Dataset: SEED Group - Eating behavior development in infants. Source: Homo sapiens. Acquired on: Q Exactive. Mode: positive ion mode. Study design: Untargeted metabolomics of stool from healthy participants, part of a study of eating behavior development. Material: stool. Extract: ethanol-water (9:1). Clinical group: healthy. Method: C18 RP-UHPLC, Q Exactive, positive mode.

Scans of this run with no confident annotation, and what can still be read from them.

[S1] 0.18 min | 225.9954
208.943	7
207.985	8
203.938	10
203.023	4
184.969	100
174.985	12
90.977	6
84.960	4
Reads as inorganic or metal-containing ion. Confidence 0.80.

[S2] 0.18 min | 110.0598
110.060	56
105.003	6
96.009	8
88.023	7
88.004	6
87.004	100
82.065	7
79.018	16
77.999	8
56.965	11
Ion formula probably C6H8NO+. A better scan would help confirm this. Much of the strong signal is not assigned to this ion.

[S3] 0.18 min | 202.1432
202.144	19	C10H20NO3+ precursor
185.136	6
184.969	18
184.133	100	C10H18NO2+
178.975	4
175.028	5
161.002	5
156.175	17
156.138	7	C9H18NO+
128.107	8	C7H14NO+
102.970	6
95.049	4	C6H7O+
86.096	11	C5H12N+
84.960	24
84.081	5	C5H10N+
56.965	5
Ion formula probably C10H20NO3+. Confidence 0.88.

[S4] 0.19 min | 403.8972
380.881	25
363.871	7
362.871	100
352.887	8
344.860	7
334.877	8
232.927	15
Reads as inorganic or metal-containing ion. Confidence 0.80.

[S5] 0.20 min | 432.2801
415.255	11	C18H39O10+
414.864	7
391.825	9
177.112	18	C8H17O4+ (*CCOCCOCCOCCO)
133.086	64
89.060	100	C4H9O2+ (*CCOCCO)
[M+NH4]+ of C18H38O10, probably Nonaethylene glycol, OCCOCCOCCOCCOCCOCCOCCOCCOCCO. Class: Organooxygen compounds. Confidence 0.86.
Structure candidates for C18H38O10 [M+NH4]+, most likely first: Nonaethylene glycol, OCCOCCOCCOCCOCCOCCOCCOCCOCCO (86%) | other (14%)

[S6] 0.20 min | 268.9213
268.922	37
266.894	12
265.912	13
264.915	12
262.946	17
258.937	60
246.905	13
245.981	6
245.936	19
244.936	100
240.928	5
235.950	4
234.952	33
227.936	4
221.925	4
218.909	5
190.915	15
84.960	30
Reads as inorganic or metal-containing ion. Confidence 0.80.

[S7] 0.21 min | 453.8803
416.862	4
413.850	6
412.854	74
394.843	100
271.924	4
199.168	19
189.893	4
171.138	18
Reads as inorganic or metal-containing ion. Confidence 0.80.

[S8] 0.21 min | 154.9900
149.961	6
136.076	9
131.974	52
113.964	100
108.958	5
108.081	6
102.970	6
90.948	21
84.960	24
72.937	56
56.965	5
Reads as inorganic or metal-containing ion. Confidence 0.80.

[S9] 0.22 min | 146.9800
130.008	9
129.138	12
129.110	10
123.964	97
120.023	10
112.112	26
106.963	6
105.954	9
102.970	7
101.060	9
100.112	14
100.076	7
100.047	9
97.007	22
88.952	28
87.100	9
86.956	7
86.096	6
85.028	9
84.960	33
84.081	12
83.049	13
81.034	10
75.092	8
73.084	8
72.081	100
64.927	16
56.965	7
Reads as inorganic or metal-containing ion. A better scan would help confirm this. Confidence 0.78.

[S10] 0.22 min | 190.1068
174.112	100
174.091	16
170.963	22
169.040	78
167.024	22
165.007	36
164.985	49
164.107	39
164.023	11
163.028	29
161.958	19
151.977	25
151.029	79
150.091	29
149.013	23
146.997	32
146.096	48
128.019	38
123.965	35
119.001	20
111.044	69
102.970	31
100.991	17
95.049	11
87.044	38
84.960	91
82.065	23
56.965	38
Ion formula probably C8H16NO4+. Much of the strong signal is not assigned to this ion.

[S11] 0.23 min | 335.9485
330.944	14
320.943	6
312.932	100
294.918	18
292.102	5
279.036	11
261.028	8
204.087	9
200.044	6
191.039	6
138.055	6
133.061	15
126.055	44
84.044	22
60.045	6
Reads as inorganic or metal-containing ion. A better scan would help confirm this. Confidence 0.76.

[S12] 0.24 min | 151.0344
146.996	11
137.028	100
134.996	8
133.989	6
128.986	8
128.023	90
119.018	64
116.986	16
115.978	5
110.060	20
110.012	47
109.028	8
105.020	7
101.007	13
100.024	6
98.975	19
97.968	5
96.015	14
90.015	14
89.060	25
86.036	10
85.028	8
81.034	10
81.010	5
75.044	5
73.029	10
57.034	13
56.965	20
Likely magnesium adduct ion: MgC5H7N2O2+. A better scan would help confirm this. Confidence 0.64.

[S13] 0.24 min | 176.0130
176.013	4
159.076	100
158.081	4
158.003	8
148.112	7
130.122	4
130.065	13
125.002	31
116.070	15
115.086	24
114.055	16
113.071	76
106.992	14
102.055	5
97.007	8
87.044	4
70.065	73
Likely calcium adduct ion: CaC6H6N3O+. A better scan would help confirm this. Confidence 0.81.

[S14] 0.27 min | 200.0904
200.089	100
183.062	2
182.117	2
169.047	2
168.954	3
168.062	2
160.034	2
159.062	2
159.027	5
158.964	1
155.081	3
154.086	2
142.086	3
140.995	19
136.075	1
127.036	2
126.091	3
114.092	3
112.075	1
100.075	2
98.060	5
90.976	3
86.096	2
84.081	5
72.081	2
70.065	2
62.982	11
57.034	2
Losses from the precursor: CH2O2 to 154.086, C2H2O3 to 126.091. Fragments with one fitting formula: 155.081 C7H11N2O2+, 154.086 C8H12NO2+, 142.086 C7H12NO2+, 126.091 C7H12NO+, 114.092 C6H12NO+, 100.075 C5H10NO+, 98.060 C5H8NO+, 86.096 C5H12N+, 84.081 C5H10N+, 72.081 C4H10N+, 70.065 C4H8N+, 57.034 C3H5O+.

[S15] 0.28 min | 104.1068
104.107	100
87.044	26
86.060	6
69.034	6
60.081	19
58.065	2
Composition C5H14NO+; not identified further.

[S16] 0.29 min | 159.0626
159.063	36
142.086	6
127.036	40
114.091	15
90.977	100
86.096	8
Losses from the precursor: CH4O to 127.036.

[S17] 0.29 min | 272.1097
272.110	81	C10H19NNaO6+ precursor
254.099	14	C10H17NNaO5+
236.089	50
198.073	9	C7H13NNaO4+
168.063	100	C6H11NNaO3+
160.034	12
136.006	8
135.003	42
127.036	37	C4H8NaO3+
126.052	90	C4H9NNaO2+
109.026	15	C4H6NaO2+
Ion formula probably C10H19NNaO6+. Another ion of the same compound would help confirm this. Confidence 0.72.

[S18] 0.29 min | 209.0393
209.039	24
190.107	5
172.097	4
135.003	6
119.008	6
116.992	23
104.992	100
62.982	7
Ranked ion formulas (unconfirmed): C7H14O3PS+ (57% of fragment height).

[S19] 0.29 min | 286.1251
286.125	100	C11H21NNaO6+ precursor
269.119	2
268.115	42	C11H19NNaO5+
268.090	2
250.105	8
224.125	7	C10H19NNaO3+
212.089	6	C8H15NNaO4+
206.115	3	C10H17NNaO2+
197.053	4
188.104	9
186.074	3	C6H13NNaO4+
185.066	6
182.079	36	C7H13NNaO3+
166.122	5	C10H16NO+
157.047	2	C5H10NaO4+
152.068	6	C6H11NNaO2+
150.977	37
150.014	8
149.993	5
140.068	16	C5H11NNaO2+
135.003	5
127.036	17	C4H8NaO3+
120.003	2
Ion formula probably C11H21NNaO6+. Confidence 0.60.
